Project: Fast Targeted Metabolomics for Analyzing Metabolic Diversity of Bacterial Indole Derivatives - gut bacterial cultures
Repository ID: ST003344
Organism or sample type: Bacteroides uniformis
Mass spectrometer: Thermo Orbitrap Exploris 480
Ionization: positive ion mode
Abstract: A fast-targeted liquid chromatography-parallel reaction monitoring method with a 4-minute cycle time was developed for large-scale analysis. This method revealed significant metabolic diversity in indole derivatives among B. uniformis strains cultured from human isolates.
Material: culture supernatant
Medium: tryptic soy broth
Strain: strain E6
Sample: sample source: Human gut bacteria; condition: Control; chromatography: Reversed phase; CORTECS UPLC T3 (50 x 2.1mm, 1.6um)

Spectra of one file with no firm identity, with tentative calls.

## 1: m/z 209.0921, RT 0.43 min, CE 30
>25% at m/z 70.0654 [C4H8N+] 94.0654 [C6H8N+] 110.0716 120.0812 [C8H10N+ (loss of C2H3NO3)] 125.0713 [C6H9N2O+ (loss of C4H4O2)] 136.0762 [C8H10NO+ (loss of C2H3NO2)] 146.0606 [C9H8NO+ (loss of CH5NO2)] 164.1187 174.0555 [C10H8NO2+ (loss of H2O + NH3)] 181.0978 [C9H13N2O2+ (loss of CO)] 191.0654 192.0663 [C10H10NO3+ (loss of NH3)].
<25% at m/z 84.0810 [C5H10N+] 136.0999 [C8H12N2+•] 150.0554 [C8H8NO2+ (loss of C2H5NO)] 153.1027 [C8H13N2O+ (loss of C2O2)] 181.1340 209.0928 [precursor].
Assignment: Composition C10H13N2O3+; not identified further.

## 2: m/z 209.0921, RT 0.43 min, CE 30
>25% at m/z 70.0654 [C4H8N+] 94.0654 [C6H8N+] 110.0716 120.0811 [C8H10N+ (loss of C2H3NO3)] 125.0713 [C6H9N2O+ (loss of C4H4O2)] 136.0761 [C8H10NO+ (loss of C2H3NO2)] 146.0605 [C9H8NO+ (loss of CH5NO2)] 153.1027 [C8H13N2O+ (loss of C2O2)] 164.1187 181.0978 [C9H13N2O2+ (loss of CO)] 191.0654 192.0663 [C10H10NO3+ (loss of NH3)] 209.0927 [precursor].
<25% at m/z 84.0810 [C5H10N+] 136.0999 [C8H12N2+•] 150.0554 [C8H8NO2+ (loss of C2H5NO)] 174.0556 [C10H8NO2+ (loss of H2O + NH3)] 181.1341.
Assignment: Composition C10H13N2O3+; not identified further.

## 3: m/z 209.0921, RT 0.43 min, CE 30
>25% at m/z 70.0654 [C4H8N+] 94.0654 [C6H8N+] 110.0716 120.0811 [C8H10N+ (loss of C2H3NO3)] 125.0713 [C6H9N2O+ (loss of C4H4O2)] 136.0762 [C8H10NO+ (loss of C2H3NO2)] 136.0999 [C8H12N2+•] 146.0605 [C9H8NO+ (loss of CH5NO2)] 150.0554 [C8H8NO2+ (loss of C2H5NO)] 153.1028 [C8H13N2O+ (loss of C2O2)] 164.1188 174.0555 [C10H8NO2+ (loss of H2O + NH3)] 181.0978 [C9H13N2O2+ (loss of CO)] 191.0656 192.0663 [C10H10NO3+ (loss of NH3)] 209.0927 [precursor].
<25% at m/z 84.0810 [C5H10N+] 181.1342.
Assignment: [M+H]+ of C10H12N2O3; probably Kynurenine, Nc1ccccc1C(=O)CC(N)C(=O)O or a near isomer.
Structure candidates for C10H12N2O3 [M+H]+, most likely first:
- Kynurenine, Nc1ccccc1C(=O)CC(N)C(=O)O 33%
- none of these 67%
